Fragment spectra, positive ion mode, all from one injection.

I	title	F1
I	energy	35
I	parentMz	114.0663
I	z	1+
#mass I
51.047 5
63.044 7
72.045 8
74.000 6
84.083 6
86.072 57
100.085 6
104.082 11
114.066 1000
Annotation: Tentatively Creatinine, CN1CC(=O)NC1=N (C4H7N3O, [M+H]+). A better scan would help confirm this. RT 4.8 min.
Fragment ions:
114.066: precursor
86.072: C3H8N3+
72.045: C3H6NO+
Possible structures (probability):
50% Creatinine, CN1CC(=O)NC1=N as [M+H]+
6% Creatine, CN(CC(=O)O)C(=N)N as [M+H-H2O]+
44% none of these

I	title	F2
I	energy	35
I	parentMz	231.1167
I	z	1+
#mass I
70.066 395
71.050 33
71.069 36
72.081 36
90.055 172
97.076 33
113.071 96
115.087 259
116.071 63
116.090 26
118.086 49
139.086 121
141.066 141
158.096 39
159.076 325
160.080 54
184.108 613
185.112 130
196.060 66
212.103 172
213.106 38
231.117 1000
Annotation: Ion formula C9H16N3O4+; adduct and structure open. The selected precursor is its M+1 isotope peak. RT 4.8 min.

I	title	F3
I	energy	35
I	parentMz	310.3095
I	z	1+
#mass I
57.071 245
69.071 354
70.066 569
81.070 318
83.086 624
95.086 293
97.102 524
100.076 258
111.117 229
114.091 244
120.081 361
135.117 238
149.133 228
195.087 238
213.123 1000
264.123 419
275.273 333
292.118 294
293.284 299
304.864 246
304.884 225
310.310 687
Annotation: Best ion formula, uncertain: C20H40NO+. RT 4.8 min.
Fragment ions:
310.310: precursor
293.284: C20H37O+
275.273: C20H35+
149.133: C11H17+
135.117: C10H15+
114.091: C6H12NO+
111.117: C8H15+
100.076: C5H10NO+
97.102: C7H13+
95.086: C7H11+
83.086: C6H11+
81.070: C6H9+
70.066: C4H8N+
69.071: C5H9+
57.071: C4H9+

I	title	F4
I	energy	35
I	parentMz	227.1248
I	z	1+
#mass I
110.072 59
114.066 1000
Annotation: Ion formula C8H15N6O2+; adduct and structure open. A better scan would help confirm this. RT 4.8 min.
Fragment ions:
114.066: C4H8N3O+
110.072: C5H8N3+

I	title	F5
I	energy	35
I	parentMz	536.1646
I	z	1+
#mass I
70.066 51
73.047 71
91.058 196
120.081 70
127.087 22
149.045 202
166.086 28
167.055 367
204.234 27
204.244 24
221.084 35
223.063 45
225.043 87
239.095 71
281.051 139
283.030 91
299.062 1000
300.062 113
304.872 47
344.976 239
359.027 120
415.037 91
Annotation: Small ions: 149.045 C5H9O5+, 120.081 C8H10N+, 70.066 C4H8N+. RT 4.9 min.

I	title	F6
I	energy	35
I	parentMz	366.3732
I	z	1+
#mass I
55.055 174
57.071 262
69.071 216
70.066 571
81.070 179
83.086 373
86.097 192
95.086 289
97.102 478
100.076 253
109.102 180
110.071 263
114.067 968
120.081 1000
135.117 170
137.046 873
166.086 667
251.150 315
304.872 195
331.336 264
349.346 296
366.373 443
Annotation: Ion formula C24H48NO+; adduct and structure open. A better scan would help confirm this. RT 4.9 min.

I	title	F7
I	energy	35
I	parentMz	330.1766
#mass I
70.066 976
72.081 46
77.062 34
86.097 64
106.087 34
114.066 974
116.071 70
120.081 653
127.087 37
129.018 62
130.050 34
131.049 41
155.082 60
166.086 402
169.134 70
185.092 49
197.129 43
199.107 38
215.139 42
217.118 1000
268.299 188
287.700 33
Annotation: Best ion formula, uncertain: C13H24N5O5+. Another ion of the same compound would help confirm this. RT 4.9 min.
Fragment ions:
217.118: C9H17N2O4+
215.139: C10H19N2O3+
197.129: C10H17N2O2+
185.092: C8H13N2O3+
169.134: C9H17N2O+
166.086: C9H12NO2+
155.082: C7H11N2O2+
131.049: C9H7O+
129.018: C5H5O4+
120.081: C8H10N+
114.066: C4H8N3O+
86.097: C5H12N+
72.081: C4H10N+
70.066: C4H8N+

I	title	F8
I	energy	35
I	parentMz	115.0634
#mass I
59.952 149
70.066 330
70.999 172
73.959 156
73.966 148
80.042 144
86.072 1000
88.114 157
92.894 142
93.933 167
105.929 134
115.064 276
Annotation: Small ions: 70.066 C4H8N+. The spectrum may be mixed. RT 4.9 min.

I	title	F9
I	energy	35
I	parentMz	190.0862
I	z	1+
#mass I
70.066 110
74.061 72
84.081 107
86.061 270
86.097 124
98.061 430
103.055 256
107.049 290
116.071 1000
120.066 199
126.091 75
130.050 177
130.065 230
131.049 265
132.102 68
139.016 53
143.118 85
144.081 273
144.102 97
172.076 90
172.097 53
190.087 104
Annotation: Ion formula C11H12NO2+; adduct and structure open. May be an in-source fragment. RT 4.9 min.
Fragment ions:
190.087: precursor
172.076: C11H10NO+
144.081: C10H10N+
131.049: C9H7O+
130.065: C9H8N+
107.049: C7H7O+
103.055: C8H7+
98.061: C5H8NO+
86.061: C4H8NO+
74.061: C3H8NO+
70.066: C4H8N+

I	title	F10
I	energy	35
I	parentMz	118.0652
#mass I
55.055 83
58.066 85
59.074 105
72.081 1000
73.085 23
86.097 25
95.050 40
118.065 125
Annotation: Ion formula C8H8N+; adduct and structure open. The spectrum may be mixed. RT 4.9 min.

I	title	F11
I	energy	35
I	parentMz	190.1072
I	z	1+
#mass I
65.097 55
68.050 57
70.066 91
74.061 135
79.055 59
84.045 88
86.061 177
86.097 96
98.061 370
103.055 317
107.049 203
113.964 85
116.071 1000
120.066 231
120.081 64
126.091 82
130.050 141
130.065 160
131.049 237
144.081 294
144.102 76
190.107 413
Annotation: Ion formula C8H16NO4+; adduct and structure open. Class: Carboxylic acids and derivatives. A better scan would help confirm this. RT 4.9 min.
Fragment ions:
190.107: precursor
144.102: C7H14NO2+
130.050: C5H8NO3+
126.091: C7H12NO+
120.066: C4H10NO3+
116.071: C5H10NO2+
107.049: C7H7O+
98.061: C5H8NO+
86.097: C5H12N+
86.061: C4H8NO+
84.045: C4H6NO+
79.055: C6H7+
74.061: C3H8NO+
70.066: C4H8N+
68.050: C4H6N+

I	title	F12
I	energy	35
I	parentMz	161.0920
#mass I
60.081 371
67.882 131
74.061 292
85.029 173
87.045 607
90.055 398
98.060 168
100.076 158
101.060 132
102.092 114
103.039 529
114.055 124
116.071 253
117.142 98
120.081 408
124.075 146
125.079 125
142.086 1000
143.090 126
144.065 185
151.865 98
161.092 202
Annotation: Ion C6H13N2O3+, likely [M+H]+ of C6H12N2O3; structure open. Class: Carboxylic acids and derivatives. RT 5.0 min.
Fragment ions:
161.092: precursor
144.065: C6H10NO3+
116.071: C5H10NO2+
114.055: C5H8NO2+
103.039: C4H7O3+
102.092: C5H12NO+
101.060: C5H9O2+
100.076: C5H10NO+
98.060: C5H8NO+
90.055: C3H8NO2+
87.045: C4H7O2+
85.029: C4H5O2+
74.061: C3H8NO+
60.081: C3H10N+
Possible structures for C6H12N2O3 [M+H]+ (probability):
6% beta-Ala-Ala, CC(NC(=O)CCN)C(=O)O
5% alanyl-L-alanine, CC(N)C(=O)NC(C)C(=O)O
89% none of these

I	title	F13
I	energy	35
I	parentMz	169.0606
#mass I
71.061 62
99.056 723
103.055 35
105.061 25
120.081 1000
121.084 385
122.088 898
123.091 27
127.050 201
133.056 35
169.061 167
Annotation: Ion formula C7H9N2O3+; adduct and structure open. Another ion of the same compound would help confirm this. Some main peaks are unassigned, so the spectrum may be mixed. RT 5.0 min.

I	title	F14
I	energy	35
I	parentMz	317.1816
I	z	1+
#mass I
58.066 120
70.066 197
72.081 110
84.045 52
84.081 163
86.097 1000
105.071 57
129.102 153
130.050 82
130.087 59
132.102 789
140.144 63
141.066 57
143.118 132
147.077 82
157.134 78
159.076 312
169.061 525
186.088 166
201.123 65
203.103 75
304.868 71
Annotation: Small ions: 169.061 C7H9N2O3+, 159.076 C6H11N2O3+, 157.134 C8H17N2O+, 147.077 C5H11N2O3+, 143.118 C7H15N2O+, 141.066 C6H9N2O2+, 132.102 C6H14NO2+, 130.087 C6H12NO2+, 130.050 C5H8NO3+, 129.102 C6H13N2O+, 105.071 C8H9+, 86.097 C5H12N+, 84.081 C5H10N+, 84.045 C4H6NO+, 72.081 C4H10N+, 70.066 C4H8N+. RT 5.0 min.

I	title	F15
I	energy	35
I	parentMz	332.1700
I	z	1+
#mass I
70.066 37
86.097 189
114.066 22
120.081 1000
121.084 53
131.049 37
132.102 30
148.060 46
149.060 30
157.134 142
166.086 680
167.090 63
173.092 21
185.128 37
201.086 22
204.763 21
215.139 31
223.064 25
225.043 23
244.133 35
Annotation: Best ion formula, uncertain: C15H26NO7+. The call may need more than this one scan. RT 5.0 min.
Fragment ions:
166.086: C9H12NO2+
148.060: C5H10NO4+
120.081: C8H10N+
86.097: C5H12N+

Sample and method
Source: Bacteroides fragilis
Mass spectrometer: Thermo Q-Exactive HF
Sample metadata: method: HILIC-HRMS; time: 24 h; strain: ATCC 25285; material: microbial cells; treatment: 13C-labelled inulin tracer; sample source: Bacteroides fragilis cells
Dataset: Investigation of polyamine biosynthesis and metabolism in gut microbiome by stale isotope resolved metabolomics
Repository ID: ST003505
